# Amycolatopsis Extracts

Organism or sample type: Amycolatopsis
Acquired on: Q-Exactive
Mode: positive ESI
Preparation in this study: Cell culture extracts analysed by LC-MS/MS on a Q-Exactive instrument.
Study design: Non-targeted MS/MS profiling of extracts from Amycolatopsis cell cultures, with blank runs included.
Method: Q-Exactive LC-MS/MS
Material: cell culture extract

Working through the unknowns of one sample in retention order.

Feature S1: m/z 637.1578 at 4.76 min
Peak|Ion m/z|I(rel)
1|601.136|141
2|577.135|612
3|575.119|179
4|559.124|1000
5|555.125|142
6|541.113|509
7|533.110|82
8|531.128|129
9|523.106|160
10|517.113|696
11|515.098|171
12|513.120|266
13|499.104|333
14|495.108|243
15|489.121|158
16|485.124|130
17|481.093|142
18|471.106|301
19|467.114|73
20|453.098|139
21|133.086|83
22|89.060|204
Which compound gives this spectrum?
Precursor loses 2 H2O to 601.136, C2H4O2 to 577.135. Assigned ions: 577.135 C30H25O12+, 559.124 C30H23O11+, 541.113 C30H21O10+, 517.113 C28H21O10+, 499.104 C28H19O9+, 471.106 C27H19O8+. Tentative composition C32H29O14+. (p = 0.60)

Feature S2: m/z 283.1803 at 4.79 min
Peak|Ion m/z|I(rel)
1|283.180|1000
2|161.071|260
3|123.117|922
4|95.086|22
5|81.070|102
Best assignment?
Fragments: 161.071 C9H9N2O+, 123.117 C9H15+, 81.070 C6H9+. Ion C18H23N2O+, likely [M+H]+ of C18H22N2O; structure open. (p = 0.81)

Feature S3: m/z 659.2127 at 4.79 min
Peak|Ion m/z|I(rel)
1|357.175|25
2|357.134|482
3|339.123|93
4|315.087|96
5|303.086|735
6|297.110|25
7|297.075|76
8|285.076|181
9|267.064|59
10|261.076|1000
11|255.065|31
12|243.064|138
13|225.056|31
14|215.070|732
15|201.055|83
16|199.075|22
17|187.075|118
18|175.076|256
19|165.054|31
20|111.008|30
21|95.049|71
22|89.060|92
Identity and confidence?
Low-mass fragments fit 89.060 C4H9O2+. Candidate ion formulas, none certain: C36H35O12+ 0.17.

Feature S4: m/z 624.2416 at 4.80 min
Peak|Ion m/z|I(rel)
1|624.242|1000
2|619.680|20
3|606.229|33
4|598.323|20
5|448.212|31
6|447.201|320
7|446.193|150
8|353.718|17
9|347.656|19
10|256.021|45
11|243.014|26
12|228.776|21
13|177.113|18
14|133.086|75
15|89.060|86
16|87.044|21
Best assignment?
Precursor loses H2O to 606.229. Tentative composition C31H39NNaO11+. Another ion of the same compound would help confirm this. (p = 0.79)

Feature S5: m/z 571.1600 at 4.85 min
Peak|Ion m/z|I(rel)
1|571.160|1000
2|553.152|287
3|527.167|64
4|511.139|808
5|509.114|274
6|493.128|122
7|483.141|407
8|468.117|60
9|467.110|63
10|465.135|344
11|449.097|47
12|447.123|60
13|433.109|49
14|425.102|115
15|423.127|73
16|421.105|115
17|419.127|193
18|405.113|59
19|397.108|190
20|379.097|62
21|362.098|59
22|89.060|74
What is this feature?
Precursor loses H2O to 553.152, C2H4O2 to 511.139, C6H10O4 to 425.102. Main product ions: 511.139 C30H23O8+, 483.141 C29H23O7+, 465.135 C29H21O6+. Tentative composition C32H27O10+. (p = 0.85)

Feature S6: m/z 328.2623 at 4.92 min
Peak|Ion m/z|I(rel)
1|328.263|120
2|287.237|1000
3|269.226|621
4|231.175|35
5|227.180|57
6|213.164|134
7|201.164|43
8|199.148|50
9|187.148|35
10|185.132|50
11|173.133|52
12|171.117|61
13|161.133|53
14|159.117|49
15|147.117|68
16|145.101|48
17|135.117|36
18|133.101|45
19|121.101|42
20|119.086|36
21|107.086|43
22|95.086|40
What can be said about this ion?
Tentative composition C22H34NO+. Another ion of the same compound would help confirm this. (p = 0.80)

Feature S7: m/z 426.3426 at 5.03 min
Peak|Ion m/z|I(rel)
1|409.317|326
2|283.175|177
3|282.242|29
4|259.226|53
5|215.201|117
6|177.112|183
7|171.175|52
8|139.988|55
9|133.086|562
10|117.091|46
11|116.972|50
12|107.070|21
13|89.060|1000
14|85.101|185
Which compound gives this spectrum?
Precursor loses NH3 to 409.317. Main product ions: 409.317 C21H45O7+, 283.175 C12H27O7+, 177.112 C8H17O4+, 133.086 C6H13O3+, 89.060 C4H9O2+, 85.101 C6H13+. [M+NH4]+ of C21H44O7; best candidate, uncertain: CCCCCCCCCOCCOCCOCCOCCOCCOCCO. Class: Organooxygen compounds. (p = 0.66).
Ranked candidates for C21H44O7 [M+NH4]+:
CCCCCCCCCOCCOCCOCCOCCOCCOCCO: 66%
something else: 34%

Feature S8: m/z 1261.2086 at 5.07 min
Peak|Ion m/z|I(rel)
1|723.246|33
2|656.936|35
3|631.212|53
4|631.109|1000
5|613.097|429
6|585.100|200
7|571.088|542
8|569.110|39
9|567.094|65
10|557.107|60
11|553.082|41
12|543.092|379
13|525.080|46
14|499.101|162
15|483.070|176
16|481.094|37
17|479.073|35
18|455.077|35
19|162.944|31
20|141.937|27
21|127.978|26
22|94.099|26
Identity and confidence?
Main product ions: 499.101 C28H19O9+, 483.070 C27H15O9+. Tentative composition C64H45O28+. Much of the strong signal is not assigned to this ion.

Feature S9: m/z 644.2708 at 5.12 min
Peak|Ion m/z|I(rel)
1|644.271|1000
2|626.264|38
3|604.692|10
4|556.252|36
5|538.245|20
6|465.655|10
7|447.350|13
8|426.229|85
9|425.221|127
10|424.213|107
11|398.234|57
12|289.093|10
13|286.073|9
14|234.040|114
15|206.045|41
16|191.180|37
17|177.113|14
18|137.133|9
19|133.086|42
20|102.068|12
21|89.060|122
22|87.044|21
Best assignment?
Candidate ion formulas, none certain: C33H42NO12+ 0.58. Assuming C33H42NO12+: fragments: 424.213 C25H30NO5+, 234.040 C11H8NO5+, 89.060 C4H9O2+.

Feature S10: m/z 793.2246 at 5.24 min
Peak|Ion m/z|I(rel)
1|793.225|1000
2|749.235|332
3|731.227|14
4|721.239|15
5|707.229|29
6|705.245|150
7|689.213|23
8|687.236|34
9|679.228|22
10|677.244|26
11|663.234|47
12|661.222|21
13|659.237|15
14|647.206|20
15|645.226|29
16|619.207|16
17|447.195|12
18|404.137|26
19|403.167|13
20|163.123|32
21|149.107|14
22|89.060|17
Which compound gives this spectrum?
Precursor loses CO2 to 749.235. Low-mass fragments fit 163.123 C10H15N2+, 89.060 C4H9O2+.

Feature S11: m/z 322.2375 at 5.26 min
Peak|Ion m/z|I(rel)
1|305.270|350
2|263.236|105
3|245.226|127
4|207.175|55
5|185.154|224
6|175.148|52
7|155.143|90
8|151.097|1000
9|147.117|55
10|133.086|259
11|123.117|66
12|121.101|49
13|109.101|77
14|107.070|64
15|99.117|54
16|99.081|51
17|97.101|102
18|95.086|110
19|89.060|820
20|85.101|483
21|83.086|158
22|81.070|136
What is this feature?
Fragments: 185.154 C11H21O2+, 85.101 C6H13+, 83.086 C6H11+, 81.070 C6H9+. Tentative composition C19H32NO3+. (p = 0.61)

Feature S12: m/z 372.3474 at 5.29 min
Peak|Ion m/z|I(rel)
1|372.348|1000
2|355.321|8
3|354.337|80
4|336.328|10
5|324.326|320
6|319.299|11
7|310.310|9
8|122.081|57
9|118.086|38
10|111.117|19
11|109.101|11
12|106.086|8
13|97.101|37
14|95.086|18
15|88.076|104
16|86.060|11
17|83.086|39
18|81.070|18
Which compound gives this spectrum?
Precursor loses H2O to 354.337. [M+H]+ of C22H45NO3; a weak lead is N,N-bis(2-hydroxyethyl)octadec-9-en-1-amine oxide, CCCCCCCCC=CCCCCCCCC[N+]([O-])(CCO)CCO or something close to it. (p = 0.54).
Ranked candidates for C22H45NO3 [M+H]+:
N,N-bis(2-hydroxyethyl)octadec-9-en-1-amine oxide, CCCCCCCCC=CCCCCCCCC[N+]([O-])(CCO)CCO: 54%
something else: 46%

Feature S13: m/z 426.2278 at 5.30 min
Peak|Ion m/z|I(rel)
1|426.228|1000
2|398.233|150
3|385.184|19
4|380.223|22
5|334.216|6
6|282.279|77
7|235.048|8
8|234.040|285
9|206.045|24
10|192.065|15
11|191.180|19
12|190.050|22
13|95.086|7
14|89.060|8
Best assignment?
Precursor loses CO to 398.233. Main product ions: 398.233 C24H32NO4+, 234.040 C11H8NO5+, 206.045 C10H8NO4+. [M+H]+ of C25H31NO5; best candidate, uncertain: Saccharoquinoline, CC1(C)CCCC2(C)C1CCC1(C)Oc3c(O)c(O)c4nc(C(=O)O)ccc4c3CC12. (p = 0.55).
Ranked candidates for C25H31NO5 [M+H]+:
Saccharoquinoline, CC1(C)CCCC2(C)C1CCC1(C)Oc3c(O)c(O)c4nc(C(=O)O)ccc4c3CC12: 55%
something else: 45%

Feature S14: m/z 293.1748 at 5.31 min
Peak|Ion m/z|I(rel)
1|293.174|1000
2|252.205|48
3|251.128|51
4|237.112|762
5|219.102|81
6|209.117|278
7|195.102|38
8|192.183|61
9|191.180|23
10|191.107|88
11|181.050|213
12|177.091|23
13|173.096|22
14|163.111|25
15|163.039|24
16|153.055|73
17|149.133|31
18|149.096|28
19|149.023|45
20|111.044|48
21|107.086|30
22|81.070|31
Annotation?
Precursor loses C4H8 to 237.112. Ion C17H25O4+, likely [M+H]+ of C17H24O4; structure open. (p = 0.80)

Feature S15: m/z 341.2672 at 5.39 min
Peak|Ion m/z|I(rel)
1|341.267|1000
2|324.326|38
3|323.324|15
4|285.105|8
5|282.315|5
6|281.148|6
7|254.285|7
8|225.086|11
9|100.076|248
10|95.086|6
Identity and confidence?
The ion is C18H38NaO4+. Another ion of the same compound would help confirm this.
